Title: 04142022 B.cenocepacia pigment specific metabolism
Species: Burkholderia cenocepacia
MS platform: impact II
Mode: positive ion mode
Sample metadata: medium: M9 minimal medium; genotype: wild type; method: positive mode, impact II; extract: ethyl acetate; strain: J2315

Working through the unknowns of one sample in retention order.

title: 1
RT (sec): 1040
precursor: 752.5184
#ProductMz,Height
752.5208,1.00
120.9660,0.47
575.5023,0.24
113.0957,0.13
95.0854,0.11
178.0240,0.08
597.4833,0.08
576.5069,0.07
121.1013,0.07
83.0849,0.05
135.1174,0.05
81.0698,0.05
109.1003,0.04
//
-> Ion formula C40H76NNaO8P+; adduct and structure open. Likely class: Glycerophospholipids. Estimated probability 0.93.
Fragment ions: 81.0698: C6H9+; 83.0849: C6H11+; 95.0854: C7H11+; 109.1003: C8H13+; 113.0957: C7H13O+; 121.1013: C9H13+; 135.1174: C10H15+; 178.0240: C3H10NNaO4P+; 752.5208: precursor

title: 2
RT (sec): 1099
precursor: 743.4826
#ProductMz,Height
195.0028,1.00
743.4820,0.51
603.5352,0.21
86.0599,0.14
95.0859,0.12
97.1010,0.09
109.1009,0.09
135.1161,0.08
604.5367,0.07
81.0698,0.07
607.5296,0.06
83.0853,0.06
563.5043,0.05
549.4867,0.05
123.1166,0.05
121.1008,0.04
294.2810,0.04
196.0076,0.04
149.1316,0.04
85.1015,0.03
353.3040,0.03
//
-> Tentative composition C38H73NaO10P+. Estimated probability 0.68.
Fragment ions: 81.0698: C6H9+; 83.0853: C6H11+; 95.0859: C7H11+; 97.1010: C7H13+; 109.1009: C8H13+; 121.1008: C9H13+; 123.1166: C9H15+; 135.1161: C10H15+; 195.0028: C3H9NaO6P+; 563.5043: C36H67O4+; 743.4820: precursor

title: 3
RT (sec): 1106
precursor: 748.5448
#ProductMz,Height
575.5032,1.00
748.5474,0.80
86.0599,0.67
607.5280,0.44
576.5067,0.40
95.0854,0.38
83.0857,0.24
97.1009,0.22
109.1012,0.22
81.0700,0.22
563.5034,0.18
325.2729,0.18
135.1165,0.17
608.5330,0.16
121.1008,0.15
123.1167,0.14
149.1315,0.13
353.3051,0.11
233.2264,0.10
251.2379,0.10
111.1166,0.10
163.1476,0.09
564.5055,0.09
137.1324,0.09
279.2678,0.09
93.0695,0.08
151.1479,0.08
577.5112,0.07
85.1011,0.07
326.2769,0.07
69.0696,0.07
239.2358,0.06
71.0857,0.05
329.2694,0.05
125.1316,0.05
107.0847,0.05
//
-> C40H79NO9P+; most likely C40H78NO9P as [M+H]+. No structure assigned. Likely class: Glycerophospholipids. A better scan would help confirm this. Estimated probability 0.81.
Fragment ions: 69.0696: C5H9+; 71.0857: C5H11+; 81.0700: C6H9+; 83.0857: C6H11+; 85.1011: C6H13+; 86.0599: C4H8NO+; 93.0695: C7H9+; 95.0854: C7H11+; 97.1009: C7H13+; 107.0847: C8H11+; 109.1012: C8H13+; 111.1166: C8H15+; 121.1008: C9H13+; 123.1167: C9H15+; 125.1316: C9H17+; 135.1165: C10H15+; 137.1324: C10H17+; 149.1315: C11H17+; 151.1479: C11H19+; 163.1476: C12H19+; 233.2264: C17H29+; 239.2358: C16H31O+; 251.2379: C17H31O+; 279.2678: C19H35O+; 325.2729: C20H37O3+; 329.2694: C19H37O4+; 353.3051: C22H41O3+; 563.5034: C36H67O4+; 575.5032: C37H67O4+; 607.5280: C38H71O5+; 748.5474: precursor

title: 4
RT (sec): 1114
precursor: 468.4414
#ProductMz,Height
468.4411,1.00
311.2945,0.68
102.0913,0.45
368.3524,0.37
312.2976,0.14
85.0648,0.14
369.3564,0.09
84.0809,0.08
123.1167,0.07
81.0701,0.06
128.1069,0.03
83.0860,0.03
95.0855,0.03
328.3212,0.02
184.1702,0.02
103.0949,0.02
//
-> Tentatively CCCCCCCCCCCCCCCCCC(=O)OCCN1C(C)(C)CC(O)CC1(C)C or a related isomer (C29H57NO3, [M+H]+). Estimated probability 0.52.
Structure candidates for C29H57NO3 [M+H]+, most likely first: CCCCCCCCCCCCCCCCCC(=O)OCCN1C(C)(C)CC(O)CC1(C)C 0.35; none of these 0.65
Fragment ions: 81.0701: C6H9+; 83.0860: C6H11+; 84.0809: C5H10N+; 85.0648: C5H9O+; 102.0913: C5H12NO+; 123.1167: C9H15+; 128.1069: C7H14NO+; 311.2945: C20H39O2+; 368.3524: C23H46NO2+; 468.4411: precursor

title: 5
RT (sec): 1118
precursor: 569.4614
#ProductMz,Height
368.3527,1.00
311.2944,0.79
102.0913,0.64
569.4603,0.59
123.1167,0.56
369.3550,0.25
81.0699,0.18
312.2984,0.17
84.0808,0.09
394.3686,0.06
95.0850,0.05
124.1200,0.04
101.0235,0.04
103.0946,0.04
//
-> Low-mass fragments fit 123.1167 C9H15+, 102.0913 C5H12NO+, 95.0850 C7H11+, 84.0808 C5H10N+, 81.0699 C6H9+.

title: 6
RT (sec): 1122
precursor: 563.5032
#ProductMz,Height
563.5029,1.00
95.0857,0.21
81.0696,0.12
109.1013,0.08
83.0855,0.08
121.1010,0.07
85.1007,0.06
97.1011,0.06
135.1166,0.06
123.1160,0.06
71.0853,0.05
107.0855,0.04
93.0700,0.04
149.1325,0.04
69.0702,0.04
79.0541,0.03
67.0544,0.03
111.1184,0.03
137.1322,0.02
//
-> Ranked ion formulas (unconfirmed): C36H67O4+, score 0.82. If C36H67O4+: fragments: 149.1325 C11H17+, 137.1322 C10H17+, 135.1166 C10H15+, 123.1160 C9H15+, 121.1010 C9H13+, 109.1013 C8H13+, 107.0855 C8H11+, 97.1011 C7H13+, 95.0857 C7H11+, 93.0700 C7H9+, 85.1007 C6H13+, 83.0855 C6H11+, 81.0696 C6H9+, 79.0541 C6H7+, 71.0853 C5H11+, 69.0702 C5H9+, 67.0544 C5H7+.

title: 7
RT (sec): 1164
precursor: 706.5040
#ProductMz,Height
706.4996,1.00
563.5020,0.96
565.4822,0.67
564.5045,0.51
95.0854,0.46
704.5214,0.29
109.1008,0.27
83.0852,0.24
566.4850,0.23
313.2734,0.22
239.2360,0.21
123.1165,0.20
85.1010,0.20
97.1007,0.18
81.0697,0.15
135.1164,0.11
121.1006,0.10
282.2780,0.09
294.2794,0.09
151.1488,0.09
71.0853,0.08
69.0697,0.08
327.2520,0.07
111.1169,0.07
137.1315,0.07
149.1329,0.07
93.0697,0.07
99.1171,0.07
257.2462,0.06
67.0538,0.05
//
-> Tentative composition C37H73NO9P+. Likely class: Glycerophospholipids. Estimated probability 0.78.
Fragment ions: 67.0538: C5H7+; 69.0697: C5H9+; 71.0853: C5H11+; 81.0697: C6H9+; 83.0852: C6H11+; 85.1010: C6H13+; 93.0697: C7H9+; 95.0854: C7H11+; 97.1007: C7H13+; 99.1171: C7H15+; 109.1008: C8H13+; 111.1169: C8H15+; 121.1006: C9H13+; 123.1165: C9H15+; 135.1164: C10H15+; 137.1315: C10H17+; 149.1329: C11H17+; 239.2360: C16H31O+; 257.2462: C16H33O2+; 282.2780: C18H36NO+; 294.2794: C19H36NO+; 313.2734: C19H37O3+; 327.2520: C19H35O4+; 563.5020: C36H67O4+; 565.4822: C35H65O5+; 706.4996: precursor

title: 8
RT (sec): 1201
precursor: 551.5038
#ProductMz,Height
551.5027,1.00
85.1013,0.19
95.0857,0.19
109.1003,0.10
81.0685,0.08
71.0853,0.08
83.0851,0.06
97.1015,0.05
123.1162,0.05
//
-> Tentative composition C35H67O4+. Likely class: Glycerolipids. Estimated probability 0.70.
Fragment ions: 71.0853: C5H11+; 83.0851: C6H11+; 85.1013: C6H13+; 95.0857: C7H11+; 97.1015: C7H13+; 109.1003: C8H13+; 123.1162: C9H15+; 551.5027: precursor

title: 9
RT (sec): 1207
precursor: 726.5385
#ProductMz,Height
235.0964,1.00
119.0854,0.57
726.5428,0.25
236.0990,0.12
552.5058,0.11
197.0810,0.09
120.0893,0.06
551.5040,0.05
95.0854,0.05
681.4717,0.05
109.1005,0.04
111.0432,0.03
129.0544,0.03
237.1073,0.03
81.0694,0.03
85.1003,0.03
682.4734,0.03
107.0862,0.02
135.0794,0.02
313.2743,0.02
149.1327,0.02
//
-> Low-mass fragments fit 119.0854 C9H11+, 95.0854 C7H11+.

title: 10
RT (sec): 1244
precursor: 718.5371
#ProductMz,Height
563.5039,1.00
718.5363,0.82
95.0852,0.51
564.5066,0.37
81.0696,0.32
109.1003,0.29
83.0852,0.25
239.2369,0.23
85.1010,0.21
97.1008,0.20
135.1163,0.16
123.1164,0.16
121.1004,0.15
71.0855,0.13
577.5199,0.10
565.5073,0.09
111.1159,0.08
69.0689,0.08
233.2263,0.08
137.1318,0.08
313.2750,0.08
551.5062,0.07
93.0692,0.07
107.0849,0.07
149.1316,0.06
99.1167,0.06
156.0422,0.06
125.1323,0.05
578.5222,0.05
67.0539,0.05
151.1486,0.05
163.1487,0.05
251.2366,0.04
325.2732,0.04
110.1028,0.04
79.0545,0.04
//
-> Likely the lipid PE 34:1 (C39H76NO8P, [M+H]+). Estimated probability 0.82.
Fragment ions: 67.0539: C5H7+; 69.0689: C5H9+; 71.0855: C5H11+; 81.0696: C6H9+; 83.0852: C6H11+; 85.1010: C6H13+; 93.0692: C7H9+; 95.0852: C7H11+; 97.1008: C7H13+; 99.1167: C7H15+; 107.0849: C8H11+; 109.1003: C8H13+; 111.1159: C8H15+; 121.1004: C9H13+; 123.1164: C9H15+; 125.1323: C9H17+; 135.1163: C10H15+; 137.1318: C10H17+; 149.1316: C11H17+; 151.1486: C11H19+; 156.0422: C3H11NO4P+; 163.1487: C12H19+; 233.2263: C17H29+; 239.2369: C16H31O+; 251.2366: C17H31O+; 325.2732: C20H37O3+; 563.5039: C36H67O4+; 577.5199: C37H69O4+; 718.5363: precursor

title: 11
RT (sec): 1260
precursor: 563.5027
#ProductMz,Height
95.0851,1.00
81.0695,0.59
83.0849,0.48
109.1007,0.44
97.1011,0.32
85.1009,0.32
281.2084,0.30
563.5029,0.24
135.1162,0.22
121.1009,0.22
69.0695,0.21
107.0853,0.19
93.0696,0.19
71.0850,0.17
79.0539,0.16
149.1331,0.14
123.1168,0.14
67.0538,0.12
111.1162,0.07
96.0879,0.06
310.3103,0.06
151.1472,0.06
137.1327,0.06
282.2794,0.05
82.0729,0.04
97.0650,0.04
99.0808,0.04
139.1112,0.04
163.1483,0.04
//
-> Ranked ion formulas (unconfirmed): C36H67O4+, score 0.71. If C36H67O4+: peaks explained: 151.1472 C11H19+, 139.1112 C9H15O+, 137.1327 C10H17+, 135.1162 C10H15+, 123.1168 C9H15+, 121.1009 C9H13+, 111.1162 C8H15+, 109.1007 C8H13+, 107.0853 C8H11+, 99.0808 C6H11O+, 97.1011 C7H13+, 97.0650 C6H9O+, 95.0851 C7H11+, 93.0696 C7H9+, 85.1009 C6H13+, 83.0849 C6H11+, 81.0695 C6H9+, 79.0539 C6H7+, 71.0850 C5H11+, 69.0695 C5H9+, 67.0538 C5H7+.

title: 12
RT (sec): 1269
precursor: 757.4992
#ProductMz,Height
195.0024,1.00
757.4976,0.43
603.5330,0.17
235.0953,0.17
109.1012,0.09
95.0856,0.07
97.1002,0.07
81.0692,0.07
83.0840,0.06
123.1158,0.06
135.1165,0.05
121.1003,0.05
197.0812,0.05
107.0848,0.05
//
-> C39H75NaO10P+; most likely C39H75O10P as [M+Na]+. No structure assigned. Likely class: Glycerophospholipids. A better scan would help confirm this. Estimated probability 0.89.
Fragment ions: 81.0692: C6H9+; 95.0856: C7H11+; 97.1002: C7H13+; 107.0848: C8H11+; 109.1012: C8H13+; 121.1003: C9H13+; 123.1158: C9H15+; 135.1165: C10H15+; 195.0024: C3H9NaO6P+; 197.0812: C10H13O4+; 235.0953: C13H15O4+; 603.5330: C37H72NaO4+; 757.4976: precursor

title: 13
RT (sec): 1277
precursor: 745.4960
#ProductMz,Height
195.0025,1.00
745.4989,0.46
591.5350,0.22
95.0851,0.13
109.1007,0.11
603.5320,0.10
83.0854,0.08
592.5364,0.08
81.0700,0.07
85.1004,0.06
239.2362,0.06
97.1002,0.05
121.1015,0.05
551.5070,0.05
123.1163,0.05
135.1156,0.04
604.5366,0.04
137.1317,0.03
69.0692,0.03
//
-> C38H75NaO10P+; most likely C38H75O10P as [M+Na]+. No structure assigned. Likely class: Glycerophospholipids. Estimated probability 0.73.
Fragment ions: 81.0700: C6H9+; 83.0854: C6H11+; 85.1004: C6H13+; 95.0851: C7H11+; 97.1002: C7H13+; 109.1007: C8H13+; 121.1015: C9H13+; 123.1163: C9H15+; 135.1156: C10H15+; 195.0025: C3H9NaO6P+; 239.2362: C16H31O+; 603.5320: C37H72NaO4+; 745.4989: precursor

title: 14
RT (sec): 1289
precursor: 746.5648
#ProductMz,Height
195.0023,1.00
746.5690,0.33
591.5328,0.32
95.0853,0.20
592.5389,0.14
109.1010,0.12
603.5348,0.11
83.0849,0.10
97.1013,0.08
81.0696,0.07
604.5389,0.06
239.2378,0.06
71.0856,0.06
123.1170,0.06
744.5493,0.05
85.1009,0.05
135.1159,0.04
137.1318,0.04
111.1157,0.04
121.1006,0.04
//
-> Tentative composition C41H81NO8P+.

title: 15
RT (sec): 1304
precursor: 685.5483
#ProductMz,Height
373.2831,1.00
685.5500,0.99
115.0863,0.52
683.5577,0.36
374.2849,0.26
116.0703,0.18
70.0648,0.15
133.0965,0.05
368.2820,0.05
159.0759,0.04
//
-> C40H74N2NaO5+; most likely C40H74N2O5 as [M+Na]+. No structure assigned. Likely class: Carboxylic acids and derivatives. Estimated probability 0.89.
Structure candidates for C40H74N2O5 [M+Na]+, most likely first: Cepaciamide A, CCCCCCCCCCCCCC(CC(=O)NC1CCCNC1=O)OC(=O)C(O)CCC1CC1CCCCCCCCCCCC 0.42; CCCCCCCCCCCCCC(CC(=O)NC1CCCNC1=O)OC(=O)C(O)CCCCCCCCC1CC1CCCCCC 0.26; CCCCCCC=CCC=CCCCCCCCC(=O)OC(CCCCCCCC)CCCCCCC(=O)NC(CCCN)C(=O)O 0.04; none of these 0.28
Fragment ions: 70.0648: C4H8N+; 115.0863: C5H11N2O+; 116.0703: C5H10NO2+; 133.0965: C5H13N2O2+; 685.5500: precursor

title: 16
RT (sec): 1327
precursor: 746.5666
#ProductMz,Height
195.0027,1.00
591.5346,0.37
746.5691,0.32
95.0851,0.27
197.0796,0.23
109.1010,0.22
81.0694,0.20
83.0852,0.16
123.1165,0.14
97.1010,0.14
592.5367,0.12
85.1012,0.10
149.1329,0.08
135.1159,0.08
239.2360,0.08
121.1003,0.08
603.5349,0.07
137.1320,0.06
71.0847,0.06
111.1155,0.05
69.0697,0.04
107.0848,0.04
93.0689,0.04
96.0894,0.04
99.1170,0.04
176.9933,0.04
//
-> Tentative composition C41H81NO8P+. Estimated probability 0.59.
Fragment ions: 69.0697: C5H9+; 71.0847: C5H11+; 81.0694: C6H9+; 83.0852: C6H11+; 85.1012: C6H13+; 93.0689: C7H9+; 95.0851: C7H11+; 97.1010: C7H13+; 107.0848: C8H11+; 109.1010: C8H13+; 111.1155: C8H15+; 121.1003: C9H13+; 123.1165: C9H15+; 135.1159: C10H15+; 137.1320: C10H17+; 149.1329: C11H17+; 197.0796: C10H13O4+; 239.2360: C16H31O+; 591.5346: C38H71O4+; 603.5349: C39H71O4+; 746.5691: precursor
